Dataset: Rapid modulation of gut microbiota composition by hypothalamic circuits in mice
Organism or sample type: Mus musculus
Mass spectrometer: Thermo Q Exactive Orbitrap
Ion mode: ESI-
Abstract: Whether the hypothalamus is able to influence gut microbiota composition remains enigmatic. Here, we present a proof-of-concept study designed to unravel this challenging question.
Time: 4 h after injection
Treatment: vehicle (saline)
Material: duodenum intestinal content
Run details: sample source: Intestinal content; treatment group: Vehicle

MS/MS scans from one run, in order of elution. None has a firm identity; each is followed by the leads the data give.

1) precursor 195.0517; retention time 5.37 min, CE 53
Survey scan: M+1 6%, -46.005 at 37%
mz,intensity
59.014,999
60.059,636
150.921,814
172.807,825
Tentative composition C6H11O7-. This scan alone may not settle the call. Some main peaks are unassigned, so the spectrum may be mixed.

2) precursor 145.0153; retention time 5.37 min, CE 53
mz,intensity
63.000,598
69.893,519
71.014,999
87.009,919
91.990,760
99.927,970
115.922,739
Reads as inorganic or metal-containing ion. This scan alone may not settle the call. (p = 0.78)

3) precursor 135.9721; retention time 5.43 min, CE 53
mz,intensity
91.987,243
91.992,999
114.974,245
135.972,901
Reads as inorganic or metal-containing ion. This scan alone may not settle the call. (p = 0.78)

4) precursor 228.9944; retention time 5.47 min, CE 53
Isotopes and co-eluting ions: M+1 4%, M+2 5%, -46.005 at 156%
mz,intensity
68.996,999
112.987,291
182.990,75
Tentative composition C4H3F6O4-. (p = 0.84).
Fragment ions: 68.996: CF3-; 182.990: C3HF6O2- (CH2O2 lost)

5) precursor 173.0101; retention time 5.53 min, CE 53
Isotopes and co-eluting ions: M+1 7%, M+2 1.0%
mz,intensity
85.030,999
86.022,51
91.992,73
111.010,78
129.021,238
Mass differences fit CO2 to 129.021. Low-mass fragments fit 85.030 C4H5O2-.

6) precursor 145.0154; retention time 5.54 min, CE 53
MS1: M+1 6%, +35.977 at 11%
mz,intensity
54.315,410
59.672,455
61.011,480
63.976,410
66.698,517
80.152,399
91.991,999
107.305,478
Reads as inorganic or metal-containing ion. This scan alone may not settle the call. (p = 0.78)

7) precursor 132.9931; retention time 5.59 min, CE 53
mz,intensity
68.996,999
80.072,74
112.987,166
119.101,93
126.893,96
Tentative composition C7HO3-. This scan alone may not settle the call. Some main peaks are unassigned, so the spectrum may be mixed.

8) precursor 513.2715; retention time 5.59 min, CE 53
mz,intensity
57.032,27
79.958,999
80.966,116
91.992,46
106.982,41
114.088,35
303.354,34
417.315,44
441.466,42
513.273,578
C26H42NO7S-; most likely C26H43NO7S as [M-H]-. No structure assigned. What was isolated is the M+1 isotope of that ion. (p = 0.87)

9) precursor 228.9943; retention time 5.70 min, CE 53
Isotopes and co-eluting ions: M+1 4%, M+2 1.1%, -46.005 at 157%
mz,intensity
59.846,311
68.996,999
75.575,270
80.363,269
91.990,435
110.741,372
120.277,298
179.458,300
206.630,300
Ion formula C4H3F6O4-; adduct and structure open. This scan alone may not settle the call. Some main peaks are unassigned, so the spectrum may be mixed.

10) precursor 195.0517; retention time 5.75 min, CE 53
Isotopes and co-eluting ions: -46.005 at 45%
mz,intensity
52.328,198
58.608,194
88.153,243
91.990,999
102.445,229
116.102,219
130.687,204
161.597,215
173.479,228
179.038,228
Tentative composition C6H11O7-. This scan alone may not settle the call. Some main peaks are unassigned, so the spectrum may be mixed.

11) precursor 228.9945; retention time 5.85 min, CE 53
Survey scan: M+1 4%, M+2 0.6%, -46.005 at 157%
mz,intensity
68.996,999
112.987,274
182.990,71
Tentative composition C4H3F6O4-. (p = 0.84).
Fragment ions: 68.996: CF3-; 182.990: C3HF6O2- (CH2O2 lost)

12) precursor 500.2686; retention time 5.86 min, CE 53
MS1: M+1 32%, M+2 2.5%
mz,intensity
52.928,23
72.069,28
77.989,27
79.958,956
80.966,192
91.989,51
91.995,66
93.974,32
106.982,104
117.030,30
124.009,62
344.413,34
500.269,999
C25H42NO7S-; most likely C25H43NO7S as [M-H]-. No structure assigned. This scan alone may not settle the call. (p = 0.75).
Fragment ions: 80.966: HO3S-; 500.269: C25H42NO7S- (precursor)
Chance of each structure for C25H43NO7S [M-H]-: CC(CC(=O)NCCS(=O)(=O)O)C1CCC2C3C(O)CC4CC(O)CCC4(C)C3CC(O)C12C, p=0.20; CC12CCC(O)CC1CC(O)C1C2CC(O)C2(C)C(CCCC(=O)NCCS(=O)(=O)O)CCC12, p=0.05; COC(=O)CCC(C)C1CCC2C3C(NS(=O)(=O)O)CC4CC(O)CCC4(C)C3CC(O)C12C, p=0.04; CC(CCC(=O)NCS(=O)(=O)O)C1CCC2C3C(O)CC4CC(O)CCC4(C)C3CC(O)C12C, p=0.04; not listed, p=0.67

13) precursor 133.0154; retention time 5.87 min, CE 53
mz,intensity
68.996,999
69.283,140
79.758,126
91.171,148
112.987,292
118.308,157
Tentative composition C5HN4O-. This scan alone may not settle the call. Some main peaks are unassigned, so the spectrum may be mixed. The spectrum may be mixed.

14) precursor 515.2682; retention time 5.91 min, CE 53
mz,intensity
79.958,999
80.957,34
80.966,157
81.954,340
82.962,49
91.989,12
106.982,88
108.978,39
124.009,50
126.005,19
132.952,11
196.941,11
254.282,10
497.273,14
Tentative composition C26H43O8S-. (p = 0.79) The spectrum may be mixed.
Fragment ions: 80.966: HO3S-
Chance of each structure for C26H44O8S [M-H]-: CC(CCC(=O)OCCS(=O)(=O)O)C1CCC2C3C(O)CC4CC(O)CCC4(C)C3CC(O)C12C, p=0.22; CC(CCC(=O)OCCS(=O)(=O)O)C1CCC2C3C(O)C(O)C4CC(O)CCC4(C)C3CCC12C (in silico), p=0.03; not listed, p=0.75

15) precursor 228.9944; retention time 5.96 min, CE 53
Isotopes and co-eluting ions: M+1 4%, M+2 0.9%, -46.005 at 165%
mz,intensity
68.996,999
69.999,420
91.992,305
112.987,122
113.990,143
Ion formula C4H3F6O4-; adduct and structure open. This scan alone may not settle the call. (p = 0.97).
Fragment ions: 68.996: CF3-

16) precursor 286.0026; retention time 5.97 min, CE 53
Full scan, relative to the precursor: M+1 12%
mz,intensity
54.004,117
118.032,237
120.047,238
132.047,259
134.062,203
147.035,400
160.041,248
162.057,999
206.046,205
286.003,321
C10H8NO7S-; most likely C10H9NO7S as [M-H]-. No structure assigned. (p = 0.72).
Fragment ions: 134.062: C8H8NO-; 160.041: C9H6NO2-; 162.057: C9H8NO2-; 206.046: C10H8NO4- (SO3 lost); 286.003: C10H8NO7S- (precursor)
Chance of each structure for C10H9NO7S [M-H]-: O=C(O)CC1C(=O)Nc2ccc(OS(=O)(=O)O)cc21 (in silico), p=0.14; not listed, p=0.86

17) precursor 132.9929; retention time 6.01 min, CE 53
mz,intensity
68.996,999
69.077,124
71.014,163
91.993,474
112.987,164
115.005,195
Low-mass fragments fit 71.014 C3H3O2-. The spectrum may be mixed.

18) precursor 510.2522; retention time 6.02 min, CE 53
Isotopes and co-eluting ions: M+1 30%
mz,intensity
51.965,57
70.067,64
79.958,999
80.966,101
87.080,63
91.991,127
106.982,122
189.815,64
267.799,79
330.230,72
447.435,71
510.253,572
Tentative composition C26H40NO7S-. (p = 0.68).
Fragment ions: 70.067: C4H8N-; 80.966: HO3S-; 330.230: C17H32NO5-; 510.253: C26H40NO7S- (precursor)

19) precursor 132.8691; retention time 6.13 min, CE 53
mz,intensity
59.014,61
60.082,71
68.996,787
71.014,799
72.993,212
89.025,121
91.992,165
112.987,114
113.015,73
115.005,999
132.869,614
Unassigned. The spectrum may be mixed.

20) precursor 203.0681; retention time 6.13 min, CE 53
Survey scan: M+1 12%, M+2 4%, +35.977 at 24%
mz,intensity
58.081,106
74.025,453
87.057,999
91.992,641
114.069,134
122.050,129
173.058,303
Tentative composition C7H11N2O5-. This scan alone may not settle the call. (p = 0.71).
Fragment ions: 74.025: C2H4NO2-; 87.057: C3H7N2O-; 173.058: C6H9N2O4- (CH2O lost)
Chance of each structure for C7H12N2O5 [M-H]-: 2-[[(2S)-2-acetamido-3-hydroxypropanoyl]amino]acetic acid, CC(=O)NC(CO)C(=O)NCC(=O)O, p=0.16; not listed, p=0.84

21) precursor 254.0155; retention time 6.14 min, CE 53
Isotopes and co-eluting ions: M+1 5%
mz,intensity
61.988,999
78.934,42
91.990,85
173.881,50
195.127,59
Formula candidates: C7H12NO5S2-, score 0.10.

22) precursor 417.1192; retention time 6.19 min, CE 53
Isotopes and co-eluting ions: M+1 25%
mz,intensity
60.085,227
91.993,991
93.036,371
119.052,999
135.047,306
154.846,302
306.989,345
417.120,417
Ion formula C21H21O9-; adduct and structure open. This scan alone may not settle the call.

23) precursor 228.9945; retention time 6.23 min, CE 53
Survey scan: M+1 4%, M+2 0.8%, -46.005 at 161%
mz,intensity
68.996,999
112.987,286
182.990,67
Tentative composition C4H3F6O4-. (p = 0.84).
Fragment ions: 68.996: CF3-; 182.990: C3HF6O2- (CH2O2 lost)

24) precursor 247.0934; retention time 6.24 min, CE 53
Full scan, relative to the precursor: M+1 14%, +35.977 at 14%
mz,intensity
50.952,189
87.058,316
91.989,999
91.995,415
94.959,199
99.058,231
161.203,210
Tentative composition C9H15N2O6-. This scan alone may not settle the call.

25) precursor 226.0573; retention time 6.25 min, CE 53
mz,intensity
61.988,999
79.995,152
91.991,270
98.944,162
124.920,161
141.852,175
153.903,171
Formula candidates: C6H12NO8-, score 0.11.

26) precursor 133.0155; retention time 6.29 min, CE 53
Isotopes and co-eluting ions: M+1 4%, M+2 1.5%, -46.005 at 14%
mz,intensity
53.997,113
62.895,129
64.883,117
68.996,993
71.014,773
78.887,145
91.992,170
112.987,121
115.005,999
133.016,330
Tentative composition C5HN4O-. This scan alone may not settle the call.

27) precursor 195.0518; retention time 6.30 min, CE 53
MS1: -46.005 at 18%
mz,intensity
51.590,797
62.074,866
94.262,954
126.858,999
Tentative composition C6H11O7-. This scan alone may not settle the call. Some main peaks are unassigned, so the spectrum may be mixed.

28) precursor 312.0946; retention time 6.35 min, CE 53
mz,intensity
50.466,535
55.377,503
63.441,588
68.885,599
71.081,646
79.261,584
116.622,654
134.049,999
Tentatively Adenosine, Nc1ncnc2c1ncn2C1OC(CO)C(O)C1O or a related isomer (C10H13N5O4, [M+HCOO]-). Some main peaks are unassigned, so the spectrum may be mixed.

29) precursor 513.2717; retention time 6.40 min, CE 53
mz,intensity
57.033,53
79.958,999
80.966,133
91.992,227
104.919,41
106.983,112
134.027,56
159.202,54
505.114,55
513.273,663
C26H42NO7S-; most likely C26H43NO7S as [M-H]-. No structure assigned. Likely class: Steroids and steroid derivatives. What was isolated is the M+1 isotope of that ion. (p = 0.84)
